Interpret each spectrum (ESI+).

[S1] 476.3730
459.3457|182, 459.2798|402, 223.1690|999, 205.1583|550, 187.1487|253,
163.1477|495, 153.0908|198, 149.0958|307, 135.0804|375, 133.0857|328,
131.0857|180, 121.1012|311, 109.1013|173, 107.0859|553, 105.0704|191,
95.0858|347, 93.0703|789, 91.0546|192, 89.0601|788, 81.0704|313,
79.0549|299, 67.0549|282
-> Tentative composition C29H50NO4+. Confidence 0.74. Elutes at 6.5 min.
Annotated peaks: m/z 223.1690 C14H23O2+ | m/z 205.1583 C14H21O+ | m/z 187.1487 C14H19+ | m/z 163.1477 C12H19+ | m/z 153.0908 C9H13O2+ | m/z 149.0958 C10H13O+ | m/z 135.0804 C9H11O+ | m/z 131.0857 C10H11+ | m/z 121.1012 C9H13+ | m/z 109.1013 C8H13+ | m/z 107.0859 C8H11+ | m/z 105.0704 C8H9+ | m/z 95.0858 C7H11+ | m/z 93.0703 C7H9+ | m/z 91.0546 C7H7+ | m/z 81.0704 C6H9+ | m/z 79.0549 C6H7+ | m/z 67.0549 C5H7+

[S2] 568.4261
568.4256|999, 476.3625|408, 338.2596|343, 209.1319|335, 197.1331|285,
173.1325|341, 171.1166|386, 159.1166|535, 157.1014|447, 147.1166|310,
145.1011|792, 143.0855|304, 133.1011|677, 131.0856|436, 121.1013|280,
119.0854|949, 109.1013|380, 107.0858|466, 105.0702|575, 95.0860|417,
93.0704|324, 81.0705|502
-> Fragments with one fitting formula: 173.1325 C13H17+, 157.1014 C12H13+, 145.1011 C11H13+, 143.0855 C11H11+, 133.1011 C10H13+, 131.0856 C10H11+, 121.1013 C9H13+, 119.0854 C9H11+, 109.1013 C8H13+, 107.0858 C8H11+, 105.0702 C8H9+, 95.0860 C7H11+, 93.0704 C7H9+, 81.0705 C6H9+. Elutes at 6.5 min.

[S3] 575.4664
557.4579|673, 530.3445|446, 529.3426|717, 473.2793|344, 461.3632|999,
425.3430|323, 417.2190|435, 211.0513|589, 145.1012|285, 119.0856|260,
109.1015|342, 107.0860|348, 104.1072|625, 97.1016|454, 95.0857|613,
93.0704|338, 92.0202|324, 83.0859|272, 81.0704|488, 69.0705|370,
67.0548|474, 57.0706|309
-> Tentative composition C36H63O5+. Elutes at 6.5 min.
Annotated peaks: m/z 557.4579 C36H61O4+ (H2O lost) | m/z 461.3632 C29H49O4+ | m/z 145.1012 C11H13+ | m/z 119.0856 C9H11+ | m/z 109.1015 C8H13+ | m/z 107.0860 C8H11+ | m/z 97.1016 C7H13+ | m/z 95.0857 C7H11+ | m/z 93.0704 C7H9+ | m/z 83.0859 C6H11+ | m/z 81.0704 C6H9+ | m/z 69.0705 C5H9+ | m/z 67.0548 C5H7+ | m/z 57.0706 C4H9+

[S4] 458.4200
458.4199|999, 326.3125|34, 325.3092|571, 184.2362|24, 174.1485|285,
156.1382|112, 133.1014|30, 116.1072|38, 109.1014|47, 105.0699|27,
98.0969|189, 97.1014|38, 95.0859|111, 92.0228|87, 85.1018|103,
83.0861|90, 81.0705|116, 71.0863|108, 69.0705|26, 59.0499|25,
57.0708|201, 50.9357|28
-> The ion is C27H56NO4+. Confidence 0.98. Elutes at 6.5 min.
Annotated peaks: m/z 458.4199 C27H56NO4+ (precursor) | m/z 174.1485 C9H20NO2+ | m/z 156.1382 C9H18NO+ | m/z 133.1014 C10H13+ | m/z 116.1072 C6H14NO+ | m/z 109.1014 C8H13+ | m/z 105.0699 C8H9+ | m/z 98.0969 C6H12N+ | m/z 97.1014 C7H13+ | m/z 95.0859 C7H11+ | m/z 85.1018 C6H13+ | m/z 83.0861 C6H11+ | m/z 81.0705 C6H9+ | m/z 71.0863 C5H11+ | m/z 69.0705 C5H9+ | m/z 59.0499 C3H7O+ | m/z 57.0708 C4H9+

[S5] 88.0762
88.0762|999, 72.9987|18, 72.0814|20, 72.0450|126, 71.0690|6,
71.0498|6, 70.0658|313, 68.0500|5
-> Ion C4H10NO+, likely [M+H]+ of C4H9NO; structure open. Confidence 0.83. Elutes at 6.5 min.
Annotated peaks: m/z 88.0762 C4H10NO+ (precursor) | m/z 72.0450 C3H6NO+ (CH4 lost) | m/z 70.0658 C4H8N+ (H2O lost)

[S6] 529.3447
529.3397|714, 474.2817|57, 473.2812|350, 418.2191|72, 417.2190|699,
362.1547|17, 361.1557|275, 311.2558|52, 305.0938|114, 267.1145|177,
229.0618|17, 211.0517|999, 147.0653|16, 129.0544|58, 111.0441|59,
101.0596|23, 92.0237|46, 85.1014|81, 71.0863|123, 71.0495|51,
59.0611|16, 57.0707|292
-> Fragments with one fitting formula: 111.0441 C6H7O2+, 85.1014 C6H13+, 71.0863 C5H11+, 71.0495 C4H7O+. Elutes at 6.4 min.

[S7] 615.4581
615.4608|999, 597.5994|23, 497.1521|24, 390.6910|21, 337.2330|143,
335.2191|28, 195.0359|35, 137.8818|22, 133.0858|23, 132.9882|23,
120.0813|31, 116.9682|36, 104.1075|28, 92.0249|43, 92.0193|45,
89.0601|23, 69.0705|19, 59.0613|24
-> Fragments with one fitting formula: 133.0858 C6H13O3+, 120.0813 C8H10N+, 104.1075 C5H14NO+, 92.0249 C4H2N3+, 89.0601 C4H9O2+, 69.0705 C5H9+. Often a marker: 133.0858 (polyethylene glycol unit), 120.0813 (phenylalanine immonium), 104.1075 (choline); isomers are possible. Elutes at 6.5 min.

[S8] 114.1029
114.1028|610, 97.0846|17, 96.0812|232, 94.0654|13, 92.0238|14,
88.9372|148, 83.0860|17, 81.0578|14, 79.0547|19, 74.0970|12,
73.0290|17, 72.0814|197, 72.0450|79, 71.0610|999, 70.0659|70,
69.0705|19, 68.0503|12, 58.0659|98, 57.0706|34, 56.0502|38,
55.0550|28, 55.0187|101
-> Ion C5H12N3+, likely [M+H]+ of C5H11N3; structure open. Confidence 0.73. Elutes at 6.5 min.
Annotated peaks: m/z 114.1028 C5H12N3+ (precursor) | m/z 72.0814 C4H10N+ (CH2N2 lost) | m/z 71.0610 C3H7N2+ (C2H5N lost) | m/z 70.0659 C4H8N+ (CH4N2 lost) | m/z 58.0659 C3H8N+ (C2H4N2 lost)

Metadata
Species: Homo sapiens
Instrument: Q-Exactive MS
Study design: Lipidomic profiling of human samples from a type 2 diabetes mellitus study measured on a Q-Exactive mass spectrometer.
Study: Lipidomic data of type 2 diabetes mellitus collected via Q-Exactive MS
Keywords: metabolomics
